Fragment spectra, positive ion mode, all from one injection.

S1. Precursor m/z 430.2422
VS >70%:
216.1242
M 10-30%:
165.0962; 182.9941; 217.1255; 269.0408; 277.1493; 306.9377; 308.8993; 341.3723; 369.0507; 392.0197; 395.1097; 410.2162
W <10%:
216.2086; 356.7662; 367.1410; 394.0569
Ion formula probably C21H36NO8+. A better scan would help confirm this. RT = 199 s

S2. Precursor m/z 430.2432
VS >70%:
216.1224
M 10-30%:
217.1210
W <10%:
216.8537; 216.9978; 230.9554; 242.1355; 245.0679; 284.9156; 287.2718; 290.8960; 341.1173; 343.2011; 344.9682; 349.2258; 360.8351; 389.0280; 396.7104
[M+H]+ of C21H35NO8; best candidate, uncertain: COC(=O)CCC(=O)OCCN1C(C)(C)CC(OC(=O)CCC(=O)OC)CC1(C)C. Likely class: Carboxylic acids and derivatives. A better scan would help confirm this. RT = 205 s.
Peak assignments: 216.1224: C10H18NO4+
Chance of each structure for C21H35NO8 [M+H]+: COC(=O)CCC(=O)OCCN1C(C)(C)CC(OC(=O)CCC(=O)OC)CC1(C)C: 0.63; something else: 0.37

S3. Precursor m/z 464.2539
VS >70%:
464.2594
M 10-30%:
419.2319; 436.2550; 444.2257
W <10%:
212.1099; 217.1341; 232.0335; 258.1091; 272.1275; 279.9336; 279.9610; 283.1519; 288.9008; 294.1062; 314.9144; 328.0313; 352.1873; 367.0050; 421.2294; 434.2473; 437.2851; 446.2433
Neutral losses: H2O to 446.2433, CH3NO to 419.2319. No confident formula. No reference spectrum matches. RT = 230 s

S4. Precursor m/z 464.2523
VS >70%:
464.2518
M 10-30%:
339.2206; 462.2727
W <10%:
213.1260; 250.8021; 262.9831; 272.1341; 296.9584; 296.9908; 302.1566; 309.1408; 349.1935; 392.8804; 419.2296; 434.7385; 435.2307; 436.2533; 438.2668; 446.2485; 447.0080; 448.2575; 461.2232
Ion formula probably C27H34N3O4+. A better scan would help confirm this. RT = 231 s

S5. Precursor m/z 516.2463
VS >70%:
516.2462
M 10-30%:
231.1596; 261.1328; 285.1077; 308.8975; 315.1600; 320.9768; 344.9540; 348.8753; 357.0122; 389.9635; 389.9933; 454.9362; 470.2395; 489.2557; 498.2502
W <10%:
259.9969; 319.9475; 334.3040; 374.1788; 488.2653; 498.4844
Ion formula C28H35N3NaO5+; adduct and structure open. Another ion of the same compound would help confirm this. RT = 238 s

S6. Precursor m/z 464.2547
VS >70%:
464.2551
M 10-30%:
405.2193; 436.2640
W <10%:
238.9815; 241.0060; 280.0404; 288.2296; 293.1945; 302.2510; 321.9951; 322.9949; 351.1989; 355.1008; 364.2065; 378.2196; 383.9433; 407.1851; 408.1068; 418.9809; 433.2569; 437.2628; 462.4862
Ion formula probably C27H34N3O4+. RT = 241 s

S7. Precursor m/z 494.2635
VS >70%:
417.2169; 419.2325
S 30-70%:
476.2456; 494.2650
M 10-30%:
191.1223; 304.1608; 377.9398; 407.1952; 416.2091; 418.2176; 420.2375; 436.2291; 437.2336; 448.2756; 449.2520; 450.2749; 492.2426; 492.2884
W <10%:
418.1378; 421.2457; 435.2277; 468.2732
C28H36N3O5+; most likely C28H35N3O5 as [M+H]+. No structure assigned. RT = 254 s.
Peak assignments: 407.1952: C24H27N2O4+; 416.2091: C26H28N2O3+•; 417.2169: C26H29N2O3+; 419.2325: C26H31N2O3+; 435.2277: C26H31N2O4+; 437.2336: C27H33O5+; 450.2749: C27H36N3O3+; 494.2650: C28H36N3O5+ precursor
Chance of each structure for C28H35N3O5 [M+H]+: Paraherquamide, CN1C(=O)C23CC4C1(CN2CCC3(C)O)CC1(C(O)=Nc2c1ccc1c2OC=CC(C)(C)O1)C4(C)C: 0.21; CN1C(=O)C23CC4C1(CN2CCC3(C)O)CC1(C(=O)Nc2cc3c(cc21)OC(C)(C)C=CO3)C4(C)C: 0.03; something else: 0.76

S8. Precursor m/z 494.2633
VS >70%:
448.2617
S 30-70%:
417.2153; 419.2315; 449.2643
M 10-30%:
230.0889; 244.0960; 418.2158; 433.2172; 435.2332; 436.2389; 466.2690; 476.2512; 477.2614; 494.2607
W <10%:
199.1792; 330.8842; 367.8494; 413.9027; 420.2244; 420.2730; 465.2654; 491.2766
C28H36N3O5+; most likely C28H35N3O5 as [M+H]+. No structure assigned. RT = 258 s

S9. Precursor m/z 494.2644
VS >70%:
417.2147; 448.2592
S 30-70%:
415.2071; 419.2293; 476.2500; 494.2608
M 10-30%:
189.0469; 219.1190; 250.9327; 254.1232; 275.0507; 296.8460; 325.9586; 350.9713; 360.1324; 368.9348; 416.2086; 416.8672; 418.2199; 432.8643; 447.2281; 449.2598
C28H36N3O5+; most likely C28H35N3O5 as [M+H]+. No structure assigned. RT = 259 s

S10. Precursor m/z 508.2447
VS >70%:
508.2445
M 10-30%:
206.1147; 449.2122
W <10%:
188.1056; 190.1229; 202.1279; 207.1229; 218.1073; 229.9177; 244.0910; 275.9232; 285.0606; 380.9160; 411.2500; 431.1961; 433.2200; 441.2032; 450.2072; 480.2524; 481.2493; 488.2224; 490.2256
Ion formula probably C28H34N3O6+. A better scan would help confirm this. RT = 276 s

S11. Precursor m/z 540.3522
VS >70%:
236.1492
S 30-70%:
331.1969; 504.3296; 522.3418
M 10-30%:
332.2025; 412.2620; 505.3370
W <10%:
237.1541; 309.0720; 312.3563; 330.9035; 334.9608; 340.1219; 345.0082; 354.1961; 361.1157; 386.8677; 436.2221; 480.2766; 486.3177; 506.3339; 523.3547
Ion formula probably C29H50NO8+. RT = 277 s.
Peak assignments: 236.1492: C10H22NO5+; 412.2620: C26H36O4+•; 504.3296: C29H46NO6+; 505.3370: C29H47NO6+•; 522.3418: C29H48NO7+
Chance of each structure for C29H49NO8 [M+H]+: CC(O)C1C(=O)C2(O)C(O)C3C(O)C4C(O)CCC(C(O)CN5CCCCC5)C4CC3(C)CC2(C)CC1O: 0.13; something else: 0.87

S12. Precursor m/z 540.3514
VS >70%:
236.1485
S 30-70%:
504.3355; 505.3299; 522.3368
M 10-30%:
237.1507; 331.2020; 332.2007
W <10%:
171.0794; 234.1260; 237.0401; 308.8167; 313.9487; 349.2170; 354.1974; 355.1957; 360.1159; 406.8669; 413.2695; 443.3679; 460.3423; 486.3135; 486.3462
Ion formula probably C29H50NO8+. A better scan would help confirm this. RT = 278 s

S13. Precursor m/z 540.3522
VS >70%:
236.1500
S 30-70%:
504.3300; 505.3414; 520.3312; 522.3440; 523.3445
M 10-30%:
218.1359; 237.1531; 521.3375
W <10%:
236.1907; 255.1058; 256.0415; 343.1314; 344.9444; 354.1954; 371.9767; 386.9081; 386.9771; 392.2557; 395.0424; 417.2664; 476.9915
Ion formula probably C29H50NO8+. RT = 289 s.
Peak assignments: 236.1500: C10H22NO5+; 504.3300: C29H46NO6+; 505.3414: C29H47NO6+•; 522.3440: C29H48NO7+

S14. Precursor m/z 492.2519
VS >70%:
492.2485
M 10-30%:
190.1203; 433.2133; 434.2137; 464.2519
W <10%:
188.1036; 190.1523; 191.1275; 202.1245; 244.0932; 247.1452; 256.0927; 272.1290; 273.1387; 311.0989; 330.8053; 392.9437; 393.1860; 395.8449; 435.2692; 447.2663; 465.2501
C28H34N3O5+; most likely C28H33N3O5 as [M+H]+. No structure assigned. RT = 315 s.
Peak assignments: 188.1036: C7H14N3O3+; 191.1275: C9H19O4+; 244.0932: C9H14N3O5+; 256.0927: C10H14N3O5+; 272.1290: C16H18NO3+; 273.1387: C19H17N2+; 433.2133: C26H29N2O4+; 464.2519: C27H34N3O4+; 492.2485: C28H34N3O5+ precursor
Chance of each structure for C28H33N3O5 [M+H]+: Paraherquamide H, CC1CC(=O)N2CC34CC5(C(O)=Nc6c5ccc5c6OC=CC(C)(C)O5)C(C)(C)C3CC12C(=O)N4C: 0.07; Mangrovamide D, CC1CC23CC4C(CN2C1=O)(CC1(C(=O)Nc2c1ccc1c2C(=O)CC(C)(C)O1)C4(C)C)N(C)C3=O: 0.06; Paraherquamide D, CN1C(=O)C23CC4C1(CN2CCC31CO1)CC1(C(=O)Nc2c1ccc1c2OC=CC(C)(C)O1)C4(C)C: 0.04; something else: 0.83

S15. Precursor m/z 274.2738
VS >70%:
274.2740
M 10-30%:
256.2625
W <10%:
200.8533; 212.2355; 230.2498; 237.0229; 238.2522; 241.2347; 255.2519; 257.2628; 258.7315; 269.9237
C16H36NO2+; most likely C16H35NO2 as [M+H]+. No structure assigned. A better scan would help confirm this. RT = 318 s.
Peak assignments: 238.2522: C16H32N+; 256.2625: C16H34NO+; 274.2740: C16H36NO2+ precursor
Chance of each structure for C16H35NO2 [M+H]+: Lauryldiethanolamine, CCCCCCCCCCCCN(CCO)CCO: 0.16; something else: 0.84

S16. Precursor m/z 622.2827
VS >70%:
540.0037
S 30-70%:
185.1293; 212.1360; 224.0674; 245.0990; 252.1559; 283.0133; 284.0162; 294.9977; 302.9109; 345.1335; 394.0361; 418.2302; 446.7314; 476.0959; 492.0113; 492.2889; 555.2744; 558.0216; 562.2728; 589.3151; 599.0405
Ion formula probably C29H45NNaO12+. A better scan would help confirm this. RT = 355 s

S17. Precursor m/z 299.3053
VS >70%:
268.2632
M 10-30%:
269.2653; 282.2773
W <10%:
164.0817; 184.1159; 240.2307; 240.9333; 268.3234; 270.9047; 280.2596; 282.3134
C18H39N2O+; most likely C18H38N2O as [M+H]+. No structure assigned. A better scan would help confirm this. RT = 356 s.
Peak assignments: 268.2632: C17H34NO+

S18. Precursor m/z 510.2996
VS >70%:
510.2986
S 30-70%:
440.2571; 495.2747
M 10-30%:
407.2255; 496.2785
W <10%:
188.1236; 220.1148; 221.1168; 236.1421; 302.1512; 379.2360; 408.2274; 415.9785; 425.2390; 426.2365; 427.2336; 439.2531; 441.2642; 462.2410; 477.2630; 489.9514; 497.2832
Tentative formulas, best first: C26H44N3O5S+, score 0.11. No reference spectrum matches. RT = 359 s

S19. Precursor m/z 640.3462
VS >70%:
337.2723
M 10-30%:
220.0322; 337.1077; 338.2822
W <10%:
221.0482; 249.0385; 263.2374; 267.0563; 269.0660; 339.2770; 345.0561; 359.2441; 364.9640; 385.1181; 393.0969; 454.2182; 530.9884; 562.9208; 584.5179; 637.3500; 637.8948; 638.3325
Ion formula probably C29H55NO12P+. Likely class: Glycerophospholipids. RT = 362 s.
Peak assignments: 249.0385: C12H9O6+; 263.2374: C18H31O+; 269.0660: C12H13O7+; 337.1077: C20H17O5+; 337.2723: C21H37O3+; 338.2822: C17H41NO3P+
Chance of each structure for C29H54NO12P [M+H]+: CCCCCC=CCC=CCCCCCCCC(=O)OCC(O)COP(=O)(O)OCCNCC1(O)OCC(O)C(O)C1O: 0.14; Hexosyl LPE 18:2, CCCCCC=CCC=CCCCCCCCC(=O)OC(CO)COP(=O)(O)OCCNC1OC(CO)C(O)C(O)C1O: 0.07; CCCCCC=CCC=CCCCCCCCC(=O)OC(CO)COP(=O)(O)OCCNCC1(O)OCC(O)C(O)C1O: 0.03; something else: 0.76

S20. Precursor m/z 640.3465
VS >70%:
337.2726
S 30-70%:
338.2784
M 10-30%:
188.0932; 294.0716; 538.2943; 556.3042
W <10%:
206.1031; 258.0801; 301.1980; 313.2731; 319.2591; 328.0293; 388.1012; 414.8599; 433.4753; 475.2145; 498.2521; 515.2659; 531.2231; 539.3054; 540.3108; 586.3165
Ion formula C29H55NO12P+; adduct and structure open. A better scan would help confirm this. RT = 367 s.
Peak assignments: 313.2731: C19H37O3+; 337.2726: C21H37O3+; 388.1012: C12H23NO11P+; 538.2943: C28H45NO7P+; 556.3042: C28H47NO8P+
Chance of each structure for C29H54NO12P [M+H]+: CCCCCC=CCC=CCCCCCCCC(=O)OCC(O)COP(=O)(O)OCCNCC1(O)OCC(O)C(O)C1O: 0.15; Hexosyl LPE 18:2, CCCCCC=CCC=CCCCCCCCC(=O)OC(CO)COP(=O)(O)OCCNC1OC(CO)C(O)C(O)C1O: 0.10; CCCCCC=CCC=CCCCCCCCC(=O)OC(CO)COP(=O)(O)OCCNCC1(O)OCC(O)C(O)C1O: 0.04; something else: 0.71

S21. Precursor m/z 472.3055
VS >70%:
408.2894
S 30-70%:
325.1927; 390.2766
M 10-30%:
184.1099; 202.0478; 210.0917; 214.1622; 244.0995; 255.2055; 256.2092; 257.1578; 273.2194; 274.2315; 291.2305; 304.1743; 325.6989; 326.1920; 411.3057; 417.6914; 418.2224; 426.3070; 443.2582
[M+H-H2O]+ of C28H43NO6; a weak lead is Borrelidin, CC1CC(C)CC(C)C(O)C(C#N)=CC=CCC(C2CCCC2C(=O)O)OC(=O)CC(O)C(C)C1 or something close to it. Some main peaks are unassigned, so the spectrum may be mixed. RT = 368 s

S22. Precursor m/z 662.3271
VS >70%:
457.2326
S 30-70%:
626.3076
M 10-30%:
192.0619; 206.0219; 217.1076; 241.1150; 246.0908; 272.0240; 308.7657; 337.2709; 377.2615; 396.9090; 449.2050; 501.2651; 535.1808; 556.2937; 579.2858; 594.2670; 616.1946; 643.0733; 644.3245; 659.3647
Ion formula probably C29H54NNaO12P+. Another ion of the same compound would help confirm this. RT = 369 s.
Peak assignments: 192.0619: C8H11NNaO3+; 217.1076: C10H17O5+; 246.0908: C17H12NO+; 337.2709: C19H38NaO3+; 535.1808: C20H35NNaO12P+•

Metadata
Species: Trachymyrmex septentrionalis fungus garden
Mass spectrometer: maXis
This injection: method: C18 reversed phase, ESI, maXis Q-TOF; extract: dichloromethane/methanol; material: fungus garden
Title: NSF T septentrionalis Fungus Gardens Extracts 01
